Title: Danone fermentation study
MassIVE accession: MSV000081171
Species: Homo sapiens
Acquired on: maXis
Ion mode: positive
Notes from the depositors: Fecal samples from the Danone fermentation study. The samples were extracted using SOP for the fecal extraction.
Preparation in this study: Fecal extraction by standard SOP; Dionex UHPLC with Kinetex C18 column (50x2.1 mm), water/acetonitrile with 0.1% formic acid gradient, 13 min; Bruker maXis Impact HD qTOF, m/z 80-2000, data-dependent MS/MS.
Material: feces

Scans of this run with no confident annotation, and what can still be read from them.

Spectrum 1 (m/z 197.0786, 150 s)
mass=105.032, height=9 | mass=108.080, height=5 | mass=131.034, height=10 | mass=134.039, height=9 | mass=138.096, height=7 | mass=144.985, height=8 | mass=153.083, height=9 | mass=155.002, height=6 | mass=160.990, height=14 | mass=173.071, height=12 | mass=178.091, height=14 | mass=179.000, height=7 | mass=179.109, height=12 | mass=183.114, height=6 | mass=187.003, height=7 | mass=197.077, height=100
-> Tentative composition C8H14NaO4+. This scan alone may not settle the call.

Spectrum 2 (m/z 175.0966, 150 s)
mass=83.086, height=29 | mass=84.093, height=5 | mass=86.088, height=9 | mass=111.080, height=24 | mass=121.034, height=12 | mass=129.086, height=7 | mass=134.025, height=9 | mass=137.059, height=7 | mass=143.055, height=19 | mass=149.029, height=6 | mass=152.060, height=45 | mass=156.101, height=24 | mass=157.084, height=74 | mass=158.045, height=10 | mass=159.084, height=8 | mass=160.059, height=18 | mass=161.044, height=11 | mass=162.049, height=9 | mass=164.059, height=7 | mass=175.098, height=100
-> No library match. No confident formula. Precursor loses CH2O2 + H2O to 111.080. Low-mass fragments fit 83.086 C6H11+.

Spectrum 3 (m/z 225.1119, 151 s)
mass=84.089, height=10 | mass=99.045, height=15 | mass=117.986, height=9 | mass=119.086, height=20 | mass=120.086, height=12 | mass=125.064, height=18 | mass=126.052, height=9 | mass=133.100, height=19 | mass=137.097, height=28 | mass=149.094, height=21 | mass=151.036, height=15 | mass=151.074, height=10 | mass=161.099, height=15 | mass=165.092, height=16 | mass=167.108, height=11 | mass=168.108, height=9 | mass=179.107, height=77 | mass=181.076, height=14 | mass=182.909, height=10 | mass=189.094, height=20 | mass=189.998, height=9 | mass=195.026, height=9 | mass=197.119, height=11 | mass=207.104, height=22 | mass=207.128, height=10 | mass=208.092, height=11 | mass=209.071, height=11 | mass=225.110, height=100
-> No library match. No confident formula. Low-mass fragments fit 133.100 C10H13+, 119.086 C9H11+, 99.045 C5H7O2+.

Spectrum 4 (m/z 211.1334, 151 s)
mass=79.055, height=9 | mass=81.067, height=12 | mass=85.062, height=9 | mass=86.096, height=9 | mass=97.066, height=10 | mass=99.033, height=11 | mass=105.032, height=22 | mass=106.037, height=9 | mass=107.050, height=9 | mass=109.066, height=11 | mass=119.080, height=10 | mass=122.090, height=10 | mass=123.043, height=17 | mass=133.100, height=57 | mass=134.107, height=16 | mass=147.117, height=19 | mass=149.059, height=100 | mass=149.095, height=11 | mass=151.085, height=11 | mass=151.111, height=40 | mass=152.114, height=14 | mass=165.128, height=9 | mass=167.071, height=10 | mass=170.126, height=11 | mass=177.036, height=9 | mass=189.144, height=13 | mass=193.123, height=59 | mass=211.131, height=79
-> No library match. No confident formula. Precursor loses H2O to 193.123, C2H4O2 to 151.111, CH2O2 + H2O to 147.117. Low-mass fragments fit 167.071 C9H11O3+, 165.128 C11H17O+, 147.117 C11H15+, 107.050 C7H7O+, 86.096 C5H12N+, 79.055 C6H7+.

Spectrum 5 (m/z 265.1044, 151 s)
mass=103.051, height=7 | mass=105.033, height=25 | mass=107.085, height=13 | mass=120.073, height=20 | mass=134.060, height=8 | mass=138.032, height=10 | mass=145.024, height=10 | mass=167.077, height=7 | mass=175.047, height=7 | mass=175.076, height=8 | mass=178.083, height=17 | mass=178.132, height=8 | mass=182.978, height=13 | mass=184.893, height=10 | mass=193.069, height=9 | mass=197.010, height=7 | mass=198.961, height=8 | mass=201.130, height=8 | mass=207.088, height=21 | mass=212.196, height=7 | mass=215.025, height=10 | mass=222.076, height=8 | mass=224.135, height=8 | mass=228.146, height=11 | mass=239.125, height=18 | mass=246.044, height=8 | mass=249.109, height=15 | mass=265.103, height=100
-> Tentative composition C12H18NaO5+. This scan alone may not settle the call.

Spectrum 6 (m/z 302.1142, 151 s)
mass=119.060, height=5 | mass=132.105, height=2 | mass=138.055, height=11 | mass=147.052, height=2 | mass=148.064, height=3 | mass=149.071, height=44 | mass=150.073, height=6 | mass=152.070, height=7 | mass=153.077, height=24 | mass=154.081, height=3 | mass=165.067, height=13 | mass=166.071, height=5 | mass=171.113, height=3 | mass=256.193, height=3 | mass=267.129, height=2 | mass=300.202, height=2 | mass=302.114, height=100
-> C15H16N3O4+; most likely C15H15N3O4 as [M+H]+. No structure assigned. This scan alone may not settle the call. Estimated probability 0.76.
Peaks:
  302.114 = precursor
  153.077 = C8H11NO2+•
  152.070 = C8H10NO2+
  149.071 = C8H9N2O+
  138.055 = C7H8NO2+
  119.060 = C7H7N2+
Ranked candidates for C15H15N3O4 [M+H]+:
  Cc1ncc(CO)c(C=NNc2ccc(C(=O)O)cc2)c1O (0.43)
  Cc1ncc(CO)c(C=NN=Cc2ccc(O)c(O)c2)c1O (0.05)
  Cc1ncc(CO)c(C=NNC(=O)c2ccc(O)cc2)c1O (0.03)
  something else (0.49)

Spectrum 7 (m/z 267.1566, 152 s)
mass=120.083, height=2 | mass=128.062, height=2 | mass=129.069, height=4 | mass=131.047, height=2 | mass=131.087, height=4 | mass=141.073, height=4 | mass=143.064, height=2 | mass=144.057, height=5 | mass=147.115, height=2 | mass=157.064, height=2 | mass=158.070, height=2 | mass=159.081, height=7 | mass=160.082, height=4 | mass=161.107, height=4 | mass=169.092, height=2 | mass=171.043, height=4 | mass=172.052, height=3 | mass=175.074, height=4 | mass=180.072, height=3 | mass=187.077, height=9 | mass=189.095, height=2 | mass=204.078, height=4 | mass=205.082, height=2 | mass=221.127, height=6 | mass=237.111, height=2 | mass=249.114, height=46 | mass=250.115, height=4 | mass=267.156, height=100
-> The ion is C13H24NaO4+. This scan alone may not settle the call.

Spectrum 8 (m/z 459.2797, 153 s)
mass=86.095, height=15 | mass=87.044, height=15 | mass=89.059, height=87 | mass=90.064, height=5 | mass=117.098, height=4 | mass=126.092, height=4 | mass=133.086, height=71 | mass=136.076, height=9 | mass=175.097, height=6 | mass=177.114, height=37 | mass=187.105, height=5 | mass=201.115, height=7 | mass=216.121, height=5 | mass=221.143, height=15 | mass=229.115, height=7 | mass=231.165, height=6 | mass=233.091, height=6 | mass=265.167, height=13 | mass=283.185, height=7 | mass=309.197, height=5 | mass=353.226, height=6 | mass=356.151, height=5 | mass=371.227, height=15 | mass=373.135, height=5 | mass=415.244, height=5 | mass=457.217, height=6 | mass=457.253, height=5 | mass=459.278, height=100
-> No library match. No confident formula. Low-mass fragments fit 136.076 C8H10NO+, 133.086 C6H13O3+, 89.059 C4H9O2+, 87.044 C4H7O2+.

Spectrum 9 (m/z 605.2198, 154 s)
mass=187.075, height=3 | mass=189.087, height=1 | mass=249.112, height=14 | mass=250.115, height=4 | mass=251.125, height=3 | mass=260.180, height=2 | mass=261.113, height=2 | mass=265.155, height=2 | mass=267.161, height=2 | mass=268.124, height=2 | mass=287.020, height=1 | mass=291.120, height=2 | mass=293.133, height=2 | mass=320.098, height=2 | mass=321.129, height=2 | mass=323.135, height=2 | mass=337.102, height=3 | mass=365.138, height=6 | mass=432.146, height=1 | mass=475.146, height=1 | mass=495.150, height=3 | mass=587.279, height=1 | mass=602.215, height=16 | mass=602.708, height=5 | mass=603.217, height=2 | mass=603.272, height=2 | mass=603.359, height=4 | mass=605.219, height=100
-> Tentative composition C28H38NaO13+.

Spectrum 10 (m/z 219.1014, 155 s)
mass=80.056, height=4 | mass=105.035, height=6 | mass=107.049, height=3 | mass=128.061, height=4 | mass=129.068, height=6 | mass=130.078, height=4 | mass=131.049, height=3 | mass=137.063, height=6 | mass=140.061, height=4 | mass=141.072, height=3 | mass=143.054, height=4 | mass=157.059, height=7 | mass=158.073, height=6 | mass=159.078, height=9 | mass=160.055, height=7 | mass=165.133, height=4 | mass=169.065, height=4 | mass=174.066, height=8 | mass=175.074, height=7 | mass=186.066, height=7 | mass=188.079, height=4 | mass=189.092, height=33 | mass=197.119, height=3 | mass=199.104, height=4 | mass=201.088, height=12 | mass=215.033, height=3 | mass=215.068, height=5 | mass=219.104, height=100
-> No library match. No confident formula. Low-mass fragments fit 107.049 C7H7O+.

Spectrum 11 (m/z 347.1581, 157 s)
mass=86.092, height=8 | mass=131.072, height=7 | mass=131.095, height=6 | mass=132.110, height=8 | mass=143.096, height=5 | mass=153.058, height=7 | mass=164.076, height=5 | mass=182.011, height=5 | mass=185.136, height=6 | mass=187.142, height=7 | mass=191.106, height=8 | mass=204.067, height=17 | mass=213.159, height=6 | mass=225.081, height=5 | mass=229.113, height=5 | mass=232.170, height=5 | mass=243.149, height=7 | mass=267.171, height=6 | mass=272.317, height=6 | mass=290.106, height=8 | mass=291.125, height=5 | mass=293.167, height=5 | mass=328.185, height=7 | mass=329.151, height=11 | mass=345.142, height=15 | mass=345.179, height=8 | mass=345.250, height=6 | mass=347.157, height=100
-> Tentative composition C16H24N2NaO5+. This ion alone may not settle the call.

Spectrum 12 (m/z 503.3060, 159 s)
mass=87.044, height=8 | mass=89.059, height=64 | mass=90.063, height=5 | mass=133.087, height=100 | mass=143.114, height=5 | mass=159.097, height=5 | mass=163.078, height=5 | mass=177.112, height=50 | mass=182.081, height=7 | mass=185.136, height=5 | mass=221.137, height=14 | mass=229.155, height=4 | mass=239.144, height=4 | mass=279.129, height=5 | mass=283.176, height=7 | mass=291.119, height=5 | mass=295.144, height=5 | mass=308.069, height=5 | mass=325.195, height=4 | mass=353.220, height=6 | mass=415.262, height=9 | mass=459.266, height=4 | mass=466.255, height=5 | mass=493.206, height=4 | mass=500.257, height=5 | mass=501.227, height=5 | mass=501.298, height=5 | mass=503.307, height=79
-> Likely undecaethylene glycol, OCCOCCOCCOCCOCCOCCOCCOCCOCCOCCOCCO (C22H46O12, [M+H]+). This scan alone may not settle the call. Estimated probability 0.78.
Peaks:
  503.307 = precursor
  283.176 = C12H27O7+
  177.112 = C8H17O4+
  133.087 = C6H13O3+
  89.059 = C4H9O2+
  87.044 = C4H7O2+
Ranked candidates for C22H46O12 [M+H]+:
  undecaethylene glycol, OCCOCCOCCOCCOCCOCCOCCOCCOCCOCCOCCO (0.78)
  something else (0.22)

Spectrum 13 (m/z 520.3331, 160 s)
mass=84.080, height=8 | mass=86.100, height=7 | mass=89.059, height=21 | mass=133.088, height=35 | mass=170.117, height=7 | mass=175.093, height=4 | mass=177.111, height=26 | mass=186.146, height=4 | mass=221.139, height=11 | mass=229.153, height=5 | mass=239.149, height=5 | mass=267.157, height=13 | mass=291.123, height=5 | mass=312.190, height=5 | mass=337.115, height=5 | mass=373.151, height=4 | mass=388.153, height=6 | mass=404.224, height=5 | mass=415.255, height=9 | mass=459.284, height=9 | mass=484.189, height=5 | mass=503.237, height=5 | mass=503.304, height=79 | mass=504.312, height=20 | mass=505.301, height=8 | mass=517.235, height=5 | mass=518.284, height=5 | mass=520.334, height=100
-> Tentative composition C22H50NO12+. Estimated probability 0.75.
Peaks:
  520.334 = precursor
  503.304 = C22H47O12+
  415.255 = C18H39O10+
  239.149 = C10H23O6+
  221.139 = C10H21O5+
  170.117 = C9H16NO2+
  89.059 = C4H9O2+

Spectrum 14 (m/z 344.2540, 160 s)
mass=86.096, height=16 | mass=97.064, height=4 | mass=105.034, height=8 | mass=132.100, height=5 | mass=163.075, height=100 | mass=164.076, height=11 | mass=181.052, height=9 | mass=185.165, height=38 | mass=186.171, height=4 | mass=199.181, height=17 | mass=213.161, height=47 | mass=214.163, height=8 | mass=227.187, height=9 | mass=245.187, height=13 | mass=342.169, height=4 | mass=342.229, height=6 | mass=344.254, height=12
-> C17H34N3O4+; most likely C17H33N3O4 as [M+H]+. No structure assigned. Class: Polypeptides. This scan alone may not settle the call. Estimated probability 0.93.
Peaks:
  344.254 = precursor
  245.187 = C12H25N2O3+
  213.161 = C11H21N2O2+
  199.181 = C11H23N2O+
  185.165 = C10H21N2O+
  163.075 = C10H11O2+
  86.096 = C5H12N+

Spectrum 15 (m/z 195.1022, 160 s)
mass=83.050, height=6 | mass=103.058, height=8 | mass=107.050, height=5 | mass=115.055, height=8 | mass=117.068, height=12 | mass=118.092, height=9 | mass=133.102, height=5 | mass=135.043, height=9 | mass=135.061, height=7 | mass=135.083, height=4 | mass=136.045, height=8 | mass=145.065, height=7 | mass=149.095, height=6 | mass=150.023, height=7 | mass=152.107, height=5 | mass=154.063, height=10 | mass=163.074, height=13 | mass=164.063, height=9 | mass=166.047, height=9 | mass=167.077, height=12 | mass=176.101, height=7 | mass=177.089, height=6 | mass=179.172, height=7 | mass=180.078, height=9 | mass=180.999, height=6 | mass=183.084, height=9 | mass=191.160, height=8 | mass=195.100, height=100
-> Tentative composition C11H15O3+.

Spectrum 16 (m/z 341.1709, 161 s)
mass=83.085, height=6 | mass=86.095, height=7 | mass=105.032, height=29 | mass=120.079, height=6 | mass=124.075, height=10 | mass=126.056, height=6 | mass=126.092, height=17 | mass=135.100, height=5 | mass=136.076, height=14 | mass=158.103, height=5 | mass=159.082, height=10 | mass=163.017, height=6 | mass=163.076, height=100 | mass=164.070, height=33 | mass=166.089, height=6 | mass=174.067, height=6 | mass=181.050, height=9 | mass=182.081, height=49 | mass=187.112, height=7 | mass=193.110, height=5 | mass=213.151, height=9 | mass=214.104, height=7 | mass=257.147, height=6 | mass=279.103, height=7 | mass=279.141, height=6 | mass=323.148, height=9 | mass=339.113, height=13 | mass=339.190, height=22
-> Tentative composition C16H25N2O6+. Estimated probability 0.60.
Peaks:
  187.112 = C13H15O+
  182.081 = C9H12NO3+
  181.050 = C9H9O4+
  164.070 = C9H10NO2+
  163.076 = C10H11O2+
  136.076 = C8H10NO+
  126.092 = C7H12NO+
  124.075 = C7H10NO+
  83.085 = C6H11+

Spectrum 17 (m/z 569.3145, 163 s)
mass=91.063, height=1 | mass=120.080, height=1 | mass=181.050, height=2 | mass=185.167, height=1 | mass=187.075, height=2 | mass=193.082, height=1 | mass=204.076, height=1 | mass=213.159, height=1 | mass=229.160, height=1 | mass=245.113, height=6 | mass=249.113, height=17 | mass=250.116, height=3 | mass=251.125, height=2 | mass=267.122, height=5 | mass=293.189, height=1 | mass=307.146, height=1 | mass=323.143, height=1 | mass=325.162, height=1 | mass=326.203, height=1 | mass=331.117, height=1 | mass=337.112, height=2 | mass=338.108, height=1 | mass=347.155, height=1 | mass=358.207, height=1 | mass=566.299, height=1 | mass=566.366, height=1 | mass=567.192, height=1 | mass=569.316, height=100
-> Likely dodecaethylene glycol, OCCOCCOCCOCCOCCOCCOCCOCCOCCOCCOCCOCCO (C24H50O13, [M+Na]+). This ion alone may not settle the call. Estimated probability 0.73.
Peaks:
  569.316 = precursor
  347.155 = C12H27O11+
  293.189 = C21H25O+
  267.122 = C14H19O5+
  249.113 = C14H17O4+
  187.075 = C12H11O2+
  181.050 = C9H9O4+

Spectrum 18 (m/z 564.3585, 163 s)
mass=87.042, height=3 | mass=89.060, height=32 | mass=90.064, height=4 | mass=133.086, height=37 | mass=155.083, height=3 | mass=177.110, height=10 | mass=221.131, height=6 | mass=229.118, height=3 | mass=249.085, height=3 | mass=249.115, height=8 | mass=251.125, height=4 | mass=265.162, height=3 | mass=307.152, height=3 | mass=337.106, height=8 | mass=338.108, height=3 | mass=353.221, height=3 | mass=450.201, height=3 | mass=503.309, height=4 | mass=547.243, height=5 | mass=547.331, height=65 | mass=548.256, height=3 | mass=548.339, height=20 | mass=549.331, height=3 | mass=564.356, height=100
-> Likely dodecaethylene glycol, OCCOCCOCCOCCOCCOCCOCCOCCOCCOCCOCCOCCO (C24H50O13, [M+NH4]+). Estimated probability 0.70.
Peaks:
  564.356 = precursor
  547.331 = C24H51O13+
  249.115 = C17H15NO+•
  221.131 = C17H17+
  133.086 = C6H13O3+
  89.060 = C4H9O2+
Ranked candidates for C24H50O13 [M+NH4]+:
  dodecaethylene glycol, OCCOCCOCCOCCOCCOCCOCCOCCOCCOCCOCCOCCO (0.70)
  something else (0.30)

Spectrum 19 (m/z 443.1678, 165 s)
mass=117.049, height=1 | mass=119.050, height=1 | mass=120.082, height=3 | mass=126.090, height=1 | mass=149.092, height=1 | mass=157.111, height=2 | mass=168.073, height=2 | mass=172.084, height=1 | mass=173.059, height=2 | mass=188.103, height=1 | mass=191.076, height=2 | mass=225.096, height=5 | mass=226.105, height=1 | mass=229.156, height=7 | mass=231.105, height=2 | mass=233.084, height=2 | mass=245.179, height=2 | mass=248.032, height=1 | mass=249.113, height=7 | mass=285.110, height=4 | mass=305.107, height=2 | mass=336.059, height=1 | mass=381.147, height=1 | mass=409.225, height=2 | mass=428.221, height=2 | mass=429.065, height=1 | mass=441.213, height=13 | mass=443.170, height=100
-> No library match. No confident formula. Low-mass fragments fit 149.092 C5H13N2O3+.
